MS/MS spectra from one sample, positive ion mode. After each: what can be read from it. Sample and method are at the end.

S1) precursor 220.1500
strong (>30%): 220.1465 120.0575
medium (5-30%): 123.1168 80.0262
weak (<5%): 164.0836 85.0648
Formula: undetermined. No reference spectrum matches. Retention 32 s.

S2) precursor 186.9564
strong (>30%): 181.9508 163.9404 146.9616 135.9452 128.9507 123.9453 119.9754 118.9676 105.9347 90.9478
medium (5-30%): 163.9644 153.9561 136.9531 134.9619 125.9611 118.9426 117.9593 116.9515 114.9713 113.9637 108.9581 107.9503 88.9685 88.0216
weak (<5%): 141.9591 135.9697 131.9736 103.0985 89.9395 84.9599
Likely inorganic or metal-containing ion. Retention 32 s.

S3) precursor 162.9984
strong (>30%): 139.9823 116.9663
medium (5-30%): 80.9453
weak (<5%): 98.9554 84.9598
Likely inorganic or metal-containing ion. Retention 99 s.

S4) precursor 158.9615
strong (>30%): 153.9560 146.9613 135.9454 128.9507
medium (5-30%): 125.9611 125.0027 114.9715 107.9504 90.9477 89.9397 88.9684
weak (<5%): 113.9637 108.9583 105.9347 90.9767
Likely inorganic or metal-containing ion. Retention 111 s.

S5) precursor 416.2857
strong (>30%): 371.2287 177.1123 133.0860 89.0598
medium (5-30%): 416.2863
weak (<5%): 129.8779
Ion C18H42NO9+, likely [M+NH4]+ of C18H38O9; structure open. Retention 119 s.
Peak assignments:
- 416.2863: C18H42NO9+ (precursor)
- 371.2287: C16H35O9+
- 177.1123: C8H17O4+
- 133.0860: C6H13O3+
- 89.0598: C4H9O2+
Candidates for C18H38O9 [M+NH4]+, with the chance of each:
- 3,6,9,12,15,18,21,24-octaoxahexacosan-1-ol, CCOCCOCCOCCOCCOCCOCCOCCOCCO (0.41)
- other (0.59)

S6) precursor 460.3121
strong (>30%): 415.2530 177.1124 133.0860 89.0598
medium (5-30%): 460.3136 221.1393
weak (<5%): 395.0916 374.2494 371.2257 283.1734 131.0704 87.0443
[M+NH4]+ of C20H42O10; best candidate, uncertain: PEG-10EO, CCOCCOCCOCCOCCOCCOCCOCCOCCOCCO. Retention 127 s.
Peak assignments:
- 460.3136: C20H46NO10+ (precursor)
- 415.2530: C18H39O10+
- 221.1393: C10H21O5+
- 177.1124: C8H17O4+
- 133.0860: C6H13O3+
- 131.0704: C6H11O3+
- 89.0598: C4H9O2+
Candidates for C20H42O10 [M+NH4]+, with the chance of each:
- PEG-10EO, CCOCCOCCOCCOCCOCCOCCOCCOCCOCCO (0.54)
- other (0.46)

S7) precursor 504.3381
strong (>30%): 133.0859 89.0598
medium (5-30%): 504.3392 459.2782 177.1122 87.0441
[M+NH4]+ of C22H46O11; best candidate, uncertain: CCOCCOCCOCCOCCOCCOCCOCCOCCOCCOCCO. Retention 134 s.
Peak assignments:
- 504.3392: C22H50NO11+ (precursor)
- 177.1122: C8H17O4+
- 133.0859: C6H13O3+
- 89.0598: C4H9O2+
- 87.0441: C4H7O2+
Candidates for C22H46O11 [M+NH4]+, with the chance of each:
- CCOCCOCCOCCOCCOCCOCCOCCOCCOCCOCCO (0.64)
- OCCOCCOCCOCCOCCCCOCCOCCOCCOCCOCCO (0.03)
- other (0.33)

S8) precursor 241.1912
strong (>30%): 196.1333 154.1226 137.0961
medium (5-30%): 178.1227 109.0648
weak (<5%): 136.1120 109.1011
Ion C13H25N2O2+, likely [M+H]+ of C13H24N2O2; structure open. Retention 143 s.
Peak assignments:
- 196.1333: C11H18NO2+
- 178.1227: C11H16NO+
- 154.1226: C9H16NO+
- 137.0961: C9H13O+
- 109.0648: C7H9O+

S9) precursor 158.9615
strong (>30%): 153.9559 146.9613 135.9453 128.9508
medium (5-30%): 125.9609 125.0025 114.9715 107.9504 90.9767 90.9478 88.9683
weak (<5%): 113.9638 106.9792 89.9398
Likely inorganic or metal-containing ion. Retention 144 s.

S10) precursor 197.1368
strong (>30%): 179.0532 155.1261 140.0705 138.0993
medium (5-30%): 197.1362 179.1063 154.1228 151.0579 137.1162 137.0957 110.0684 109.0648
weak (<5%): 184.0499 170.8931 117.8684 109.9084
Ion formula C11H18NO2+; adduct and structure open. What was isolated is the M+1 isotope of that ion. Retention 145 s.

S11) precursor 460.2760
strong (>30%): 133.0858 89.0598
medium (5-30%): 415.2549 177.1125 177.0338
Ion C19H42NO11+, likely [M+NH4]+ of C19H38O11; structure open. A better scan would help confirm this. Retention 145 s.
Peak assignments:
- 415.2549: C18H39O10+
- 177.1125: C8H17O4+
- 133.0858: C6H13O3+
- 89.0598: C4H9O2+
Candidates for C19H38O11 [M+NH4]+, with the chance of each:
- O=COCCOCCOCCOCCOCCOCCOCCOCCOCCO (in silico) (0.15)
- O=C(O)CCOCCOCCOCCOCCOCCOCCOCCOCCO (0.09)
- other (0.76)

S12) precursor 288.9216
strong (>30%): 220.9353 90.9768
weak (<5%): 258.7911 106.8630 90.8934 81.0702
Likely inorganic or metal-containing ion. Retention 169 s.

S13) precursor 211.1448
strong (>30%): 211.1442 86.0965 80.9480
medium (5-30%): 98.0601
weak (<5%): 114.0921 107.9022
Tentatively Cyclo(proline-leucine), CC(C)CC1NC(=O)C2CCCN2C1=O or a related isomer (C11H18N2O2, [M+H]+). Retention 186 s.
Peak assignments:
- 211.1442: C11H19N2O2+ (precursor)
- 114.0921: C6H12NO+
- 98.0601: C5H8NO+
- 86.0965: C5H12N+
Candidates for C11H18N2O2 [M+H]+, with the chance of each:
- Cyclo(proline-leucine), CC(C)CC1NC(=O)C2CCCN2C1=O (0.43)
- other (0.57)

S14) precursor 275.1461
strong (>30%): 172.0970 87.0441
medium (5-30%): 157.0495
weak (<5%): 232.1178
Formula: undetermined. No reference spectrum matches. Retention 206 s.

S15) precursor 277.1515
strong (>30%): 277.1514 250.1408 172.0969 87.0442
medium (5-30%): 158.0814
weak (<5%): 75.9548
Losses from the precursor: HCN to 250.1408. Fragments with one fitting formula: 172.0969 C8H14NO3+, 158.0814 C7H12NO3+, 87.0442 C4H7O2+. Tentative formulas, best first: C10H21N4O5+ (83% of fragment height). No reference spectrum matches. Retention 218 s.

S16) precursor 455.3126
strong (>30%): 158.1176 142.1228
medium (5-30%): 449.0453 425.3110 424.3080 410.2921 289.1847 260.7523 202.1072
Fragments with one fitting formula: 158.1176 C8H16NO2+, 142.1228 C8H16NO+. Tentative formulas, best first: C24H43N2O6+ (56% of fragment height). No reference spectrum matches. Retention 232 s.

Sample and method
Acquired on: Q-Exactive
Sample metadata: run type: blank
Study: Corn Time Laps II
MassIVE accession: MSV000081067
